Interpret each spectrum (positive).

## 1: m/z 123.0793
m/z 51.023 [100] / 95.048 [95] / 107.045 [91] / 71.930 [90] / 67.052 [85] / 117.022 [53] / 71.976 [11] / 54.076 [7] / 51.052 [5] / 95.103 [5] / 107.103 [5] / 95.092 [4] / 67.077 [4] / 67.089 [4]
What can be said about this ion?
Ion C8H11O+, likely [M+H]+ of C8H10O; structure open. Much of the strong signal is not assigned to this ion. Observed at 2031 s.

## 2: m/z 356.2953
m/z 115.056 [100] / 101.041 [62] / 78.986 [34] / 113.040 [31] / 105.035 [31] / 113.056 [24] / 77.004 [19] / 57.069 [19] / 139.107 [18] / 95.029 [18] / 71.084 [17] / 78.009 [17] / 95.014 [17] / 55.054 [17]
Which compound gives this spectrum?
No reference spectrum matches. Formula: undetermined. Small ions: 57.069 C4H9+, 55.054 C4H7+. Observed at 2034 s.

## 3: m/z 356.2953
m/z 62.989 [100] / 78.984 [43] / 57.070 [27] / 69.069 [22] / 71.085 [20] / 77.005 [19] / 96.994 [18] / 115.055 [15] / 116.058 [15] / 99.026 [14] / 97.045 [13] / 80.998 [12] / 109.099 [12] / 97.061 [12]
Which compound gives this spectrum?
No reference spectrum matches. Formula: undetermined. Small ions: 71.085 C5H11+, 69.069 C5H9+, 57.070 C4H9+. Observed at 2035 s.

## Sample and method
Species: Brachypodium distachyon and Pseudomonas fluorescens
Instrument: 6520 Quadrupole Time-of-Flight LC/MS
Run details: material: plant growth solution; strain: Bd21 and SBW25
Data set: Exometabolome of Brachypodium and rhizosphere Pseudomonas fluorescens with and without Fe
